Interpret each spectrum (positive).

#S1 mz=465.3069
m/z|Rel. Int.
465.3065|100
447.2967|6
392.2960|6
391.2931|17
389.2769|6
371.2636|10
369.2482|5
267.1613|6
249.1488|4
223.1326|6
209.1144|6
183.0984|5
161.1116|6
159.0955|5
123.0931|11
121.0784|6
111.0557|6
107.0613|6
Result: Losses from the precursor: H2O to 447.2967. Small ions: 111.0557 C5H7N2O+. No confident formula. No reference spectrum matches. Retention time: 3.9 min.

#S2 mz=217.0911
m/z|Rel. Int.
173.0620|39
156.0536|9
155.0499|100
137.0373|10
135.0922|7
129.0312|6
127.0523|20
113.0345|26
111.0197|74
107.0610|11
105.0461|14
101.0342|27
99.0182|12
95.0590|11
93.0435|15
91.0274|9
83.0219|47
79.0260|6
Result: Small ions: 113.0345 C4H5N2O2+, 101.0342 C3H5N2O2+, 99.0182 C3H3N2O2+. No confident formula. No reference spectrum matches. Retention time: 2.8 min.

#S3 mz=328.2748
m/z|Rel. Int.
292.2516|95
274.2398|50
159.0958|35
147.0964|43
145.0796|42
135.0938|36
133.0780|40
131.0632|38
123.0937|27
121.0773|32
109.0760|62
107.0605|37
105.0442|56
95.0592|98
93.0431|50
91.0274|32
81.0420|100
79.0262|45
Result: Small ions: 109.0760 C6H9N2+, 107.0605 C6H7N2+, 105.0442 C6H5N2+. No confident formula. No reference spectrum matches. Retention time: 3.8 min.

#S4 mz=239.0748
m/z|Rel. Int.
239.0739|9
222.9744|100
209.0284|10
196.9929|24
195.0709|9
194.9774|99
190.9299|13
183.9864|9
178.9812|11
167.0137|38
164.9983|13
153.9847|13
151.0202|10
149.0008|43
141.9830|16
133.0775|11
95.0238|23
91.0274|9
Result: Small ions: 95.0238 C4H3N2O+. No confident formula. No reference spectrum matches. Retention time: 3.0 min.

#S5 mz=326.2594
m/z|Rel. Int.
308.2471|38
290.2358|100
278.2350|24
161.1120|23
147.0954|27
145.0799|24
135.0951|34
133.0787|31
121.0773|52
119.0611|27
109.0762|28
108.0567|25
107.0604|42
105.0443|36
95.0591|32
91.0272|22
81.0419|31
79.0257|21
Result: Losses from the precursor: H2O to 308.2471. Small ions: 109.0762 C6H9N2+, 107.0604 C6H7N2+, 105.0443 C6H5N2+. No confident formula. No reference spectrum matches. Retention time: 3.8 min.

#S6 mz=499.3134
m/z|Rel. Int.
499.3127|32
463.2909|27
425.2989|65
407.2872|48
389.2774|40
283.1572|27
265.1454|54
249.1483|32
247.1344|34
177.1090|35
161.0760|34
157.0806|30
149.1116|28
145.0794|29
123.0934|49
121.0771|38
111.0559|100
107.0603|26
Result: Losses from the precursor: 2 H2O to 463.2909. Small ions: 111.0559 C5H7N2O+, 107.0603 C6H7N2+. No confident formula. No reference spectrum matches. Retention time: 3.7 min.

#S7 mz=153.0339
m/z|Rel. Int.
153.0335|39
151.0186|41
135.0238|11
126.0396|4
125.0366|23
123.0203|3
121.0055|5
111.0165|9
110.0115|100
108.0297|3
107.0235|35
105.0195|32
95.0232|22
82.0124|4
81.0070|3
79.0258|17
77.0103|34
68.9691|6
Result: Losses from the precursor: H2O to 135.0238. No confident formula. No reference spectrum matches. Retention time: 3.0 min.

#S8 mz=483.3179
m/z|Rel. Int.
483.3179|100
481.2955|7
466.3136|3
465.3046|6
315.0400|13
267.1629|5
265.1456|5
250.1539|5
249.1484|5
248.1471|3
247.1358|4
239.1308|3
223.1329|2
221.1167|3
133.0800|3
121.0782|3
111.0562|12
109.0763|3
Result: Losses from the precursor: H2O to 465.3046. Small ions: 111.0562 C5H7N2O+, 109.0763 C6H9N2+. No confident formula. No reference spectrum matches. Retention time: 3.9 min.

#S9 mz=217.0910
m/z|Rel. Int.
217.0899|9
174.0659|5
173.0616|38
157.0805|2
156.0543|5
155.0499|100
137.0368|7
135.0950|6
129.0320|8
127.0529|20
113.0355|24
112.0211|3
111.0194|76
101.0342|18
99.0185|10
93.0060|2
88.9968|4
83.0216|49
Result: Small ions: 101.0342 C3H5N2O2+, 99.0185 C3H3N2O2+. No confident formula. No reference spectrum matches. Retention time: 2.8 min.

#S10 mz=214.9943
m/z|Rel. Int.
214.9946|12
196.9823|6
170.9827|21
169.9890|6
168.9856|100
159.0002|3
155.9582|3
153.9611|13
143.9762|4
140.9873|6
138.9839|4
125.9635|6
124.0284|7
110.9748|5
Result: Likely inorganic or metal-containing ion. Estimated probability 0.80. Retention time: 3.2 min.

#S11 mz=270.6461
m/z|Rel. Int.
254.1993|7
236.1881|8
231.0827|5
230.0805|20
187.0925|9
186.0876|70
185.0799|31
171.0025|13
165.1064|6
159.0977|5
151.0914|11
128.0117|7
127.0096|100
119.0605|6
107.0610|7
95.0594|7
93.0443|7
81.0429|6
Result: No confident formula. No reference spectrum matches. Retention time: 3.4 min.

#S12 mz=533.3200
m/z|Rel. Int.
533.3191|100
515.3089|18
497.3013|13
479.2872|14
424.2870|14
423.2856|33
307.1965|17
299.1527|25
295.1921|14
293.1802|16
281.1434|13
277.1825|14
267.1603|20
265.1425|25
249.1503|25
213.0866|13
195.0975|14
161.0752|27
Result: Losses from the precursor: H2O to 515.3089, 3 H2O to 479.2872. No confident formula. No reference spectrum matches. Retention time: 3.3 min.

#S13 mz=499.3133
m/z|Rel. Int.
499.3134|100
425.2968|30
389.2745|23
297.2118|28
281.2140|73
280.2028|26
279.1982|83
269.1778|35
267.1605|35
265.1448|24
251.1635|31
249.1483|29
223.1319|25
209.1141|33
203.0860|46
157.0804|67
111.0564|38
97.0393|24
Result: Small ions: 97.0393 C4H5N2O+. No confident formula. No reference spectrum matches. Retention time: 3.7 min.

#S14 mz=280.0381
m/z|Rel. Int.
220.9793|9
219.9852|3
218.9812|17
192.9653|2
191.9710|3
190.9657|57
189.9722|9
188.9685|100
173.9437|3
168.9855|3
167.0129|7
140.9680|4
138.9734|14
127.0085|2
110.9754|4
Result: Likely inorganic or metal-containing ion. Estimated probability 0.65. Retention time: 2.9 min.

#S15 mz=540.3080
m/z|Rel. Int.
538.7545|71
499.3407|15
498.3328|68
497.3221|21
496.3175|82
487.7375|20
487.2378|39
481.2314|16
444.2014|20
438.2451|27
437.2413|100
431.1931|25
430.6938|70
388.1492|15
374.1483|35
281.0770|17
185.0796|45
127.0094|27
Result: Losses from the precursor: CO2 to 496.3175, C3H9N to 481.2314. No confident formula. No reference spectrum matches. Retention time: 3.4 min.

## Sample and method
Sample origin: Battarrea phalloides
Acquired on: impact HD
Material: mushroom fruiting body tissue
Extract: methanol
Setting: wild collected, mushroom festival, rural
Data set: Mount Pisgah Mushrooms 2019 Samples
